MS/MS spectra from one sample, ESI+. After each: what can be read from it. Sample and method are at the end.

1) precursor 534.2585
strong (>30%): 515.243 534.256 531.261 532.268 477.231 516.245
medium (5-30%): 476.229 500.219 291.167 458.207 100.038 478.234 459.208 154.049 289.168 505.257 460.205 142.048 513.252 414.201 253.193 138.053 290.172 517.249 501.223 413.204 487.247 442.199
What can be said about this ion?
Ion formula probably C33H33N4O3+. What was isolated is the M+1 isotope of that ion. Estimated probability 0.57. Eluted at 15.2 min.

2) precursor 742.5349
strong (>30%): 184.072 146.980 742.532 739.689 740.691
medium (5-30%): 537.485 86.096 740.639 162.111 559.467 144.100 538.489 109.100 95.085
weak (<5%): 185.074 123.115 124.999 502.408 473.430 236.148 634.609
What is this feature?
Ion formula probably C39H78NNaO8P+. Estimated probability 0.62. Eluted at 15.2 min.
Peak assignments: 742.532 precursor; 162.111 C7H16NO3+; 146.980 C2H5NaO4P+; 144.100 C7H14NO2+; 109.100 C8H13+; 95.085 C7H11+; 86.096 C5H12N+

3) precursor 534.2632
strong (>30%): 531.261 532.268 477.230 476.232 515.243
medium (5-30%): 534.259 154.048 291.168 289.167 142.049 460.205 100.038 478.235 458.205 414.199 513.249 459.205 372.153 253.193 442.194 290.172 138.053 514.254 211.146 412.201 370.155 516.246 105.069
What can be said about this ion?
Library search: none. No formula scored well. Eluted at 15.1 min.

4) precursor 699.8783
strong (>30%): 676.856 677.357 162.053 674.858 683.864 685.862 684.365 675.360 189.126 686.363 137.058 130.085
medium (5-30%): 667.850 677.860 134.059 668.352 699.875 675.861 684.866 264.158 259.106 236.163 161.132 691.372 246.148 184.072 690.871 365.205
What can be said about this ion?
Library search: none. No formula scored well. Neutral losses: CH4O to 667.850. Fragments with one fitting formula: 161.132 C12H17+. Eluted at 15.3 min.

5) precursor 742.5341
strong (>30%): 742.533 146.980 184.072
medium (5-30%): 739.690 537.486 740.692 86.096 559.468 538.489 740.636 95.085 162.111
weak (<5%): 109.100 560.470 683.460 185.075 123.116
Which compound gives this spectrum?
Probably PC 31:0, C39H78NO8P, as [M+Na]+. Estimated probability 0.78. Eluted at 15.2 min.
Peak assignments: 742.533 precursor; 162.111 C7H16NO3+; 146.980 C2H5NaO4P+; 109.100 C8H13+; 95.085 C7H11+; 86.096 C5H12N+

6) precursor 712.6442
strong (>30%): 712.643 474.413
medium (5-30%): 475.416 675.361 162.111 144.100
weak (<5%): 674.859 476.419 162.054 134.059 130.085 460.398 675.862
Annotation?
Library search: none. Ranked ion formulas (unconfirmed): C43H86NO6+ 0.51. If C43H86NO6+: fragment formulas: 474.413 C27H56NO5+, 162.111 C7H16NO3+, 162.054 C9H8NO2+. Eluted at 15.0 min.

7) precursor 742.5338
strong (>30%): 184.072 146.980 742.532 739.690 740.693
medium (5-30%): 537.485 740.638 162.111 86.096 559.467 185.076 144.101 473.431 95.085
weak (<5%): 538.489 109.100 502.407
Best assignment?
Ion formula probably C39H78NNaO8P+. Estimated probability 0.62. Eluted at 15.0 min.
Peak assignments: 742.532 precursor; 162.111 C7H16NO3+; 146.980 C2H5NaO4P+; 144.101 C7H14NO2+; 109.100 C8H13+; 95.085 C7H11+; 86.096 C5H12N+

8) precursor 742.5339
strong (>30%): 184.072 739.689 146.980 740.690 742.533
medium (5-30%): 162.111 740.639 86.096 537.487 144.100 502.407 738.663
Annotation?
Ion formula probably C39H78NNaO8P+. Estimated probability 0.62. Eluted at 15.1 min.
Peak assignments: 742.533 precursor; 162.111 C7H16NO3+; 146.980 C2H5NaO4P+; 144.100 C7H14NO2+; 86.096 C5H12N+

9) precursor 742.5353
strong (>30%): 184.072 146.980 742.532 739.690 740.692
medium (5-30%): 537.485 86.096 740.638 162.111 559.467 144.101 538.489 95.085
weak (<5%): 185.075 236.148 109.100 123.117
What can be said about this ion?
Ion formula probably C39H78NNaO8P+. Estimated probability 0.62. Eluted at 15.0 min.
Peak assignments: 742.532 precursor; 236.148 C10H22NO5+; 162.111 C7H16NO3+; 146.980 C2H5NaO4P+; 144.101 C7H14NO2+; 109.100 C8H13+; 95.085 C7H11+; 86.096 C5H12N+

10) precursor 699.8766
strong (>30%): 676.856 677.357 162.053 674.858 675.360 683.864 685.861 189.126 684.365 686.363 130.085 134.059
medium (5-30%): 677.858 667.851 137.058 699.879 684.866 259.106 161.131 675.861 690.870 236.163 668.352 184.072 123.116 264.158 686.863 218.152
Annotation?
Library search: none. No formula scored well. Neutral losses: CH4O to 667.851. Eluted at 15.2 min.

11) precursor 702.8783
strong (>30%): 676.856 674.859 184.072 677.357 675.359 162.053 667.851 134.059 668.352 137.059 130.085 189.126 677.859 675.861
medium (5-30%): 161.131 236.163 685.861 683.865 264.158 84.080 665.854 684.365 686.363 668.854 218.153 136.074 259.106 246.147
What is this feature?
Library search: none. No formula scored well. Fragments with one fitting formula: 84.080 C5H10N+. Eluted at 15.1 min.

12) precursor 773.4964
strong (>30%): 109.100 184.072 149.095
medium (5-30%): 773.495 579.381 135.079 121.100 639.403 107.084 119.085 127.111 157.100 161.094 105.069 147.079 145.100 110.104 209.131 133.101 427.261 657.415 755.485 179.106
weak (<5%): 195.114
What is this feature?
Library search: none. No formula scored well. Fragments with one fitting formula: 145.100 C11H13+, 133.101 C10H13+. Eluted at 15.3 min.

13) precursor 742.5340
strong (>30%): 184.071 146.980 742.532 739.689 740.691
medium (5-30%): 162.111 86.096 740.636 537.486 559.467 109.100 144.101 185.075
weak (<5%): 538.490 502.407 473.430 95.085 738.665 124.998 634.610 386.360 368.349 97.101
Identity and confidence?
Ion formula probably C39H78NNaO8P+. Estimated probability 0.62. Eluted at 15.3 min.
Peak assignments: 742.532 precursor; 162.111 C7H16NO3+; 146.980 C2H5NaO4P+; 144.101 C7H14NO2+; 109.100 C8H13+; 95.085 C7H11+; 86.096 C5H12N+

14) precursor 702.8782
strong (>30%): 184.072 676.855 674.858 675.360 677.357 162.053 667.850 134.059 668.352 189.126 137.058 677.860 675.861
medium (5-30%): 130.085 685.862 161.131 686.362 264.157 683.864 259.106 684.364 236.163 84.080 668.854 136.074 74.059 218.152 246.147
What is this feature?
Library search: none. No formula scored well. Fragments with one fitting formula: 84.080 C5H10N+, 74.059 C3H8NO+. Eluted at 15.2 min.

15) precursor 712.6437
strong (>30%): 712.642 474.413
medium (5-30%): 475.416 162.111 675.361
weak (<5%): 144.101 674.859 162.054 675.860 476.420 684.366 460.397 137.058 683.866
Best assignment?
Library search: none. Ranked ion formulas (unconfirmed): C43H86NO6+ 0.60. If C43H86NO6+: main product ions: 474.413 C27H56NO5+, 460.397 C26H54NO5+, 162.111 C7H16NO3+, 162.054 C9H8NO2+. Eluted at 15.0 min.

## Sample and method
Organism or sample type: Corallistidae (sponge)
Setting: Solomon Islands
Method: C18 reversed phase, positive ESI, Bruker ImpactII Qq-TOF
Material: frozen sponge tissue
Extract: dichloromethane-methanol (1:1)
Data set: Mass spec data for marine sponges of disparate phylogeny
Tags: Marine sponge, Natural products
Repository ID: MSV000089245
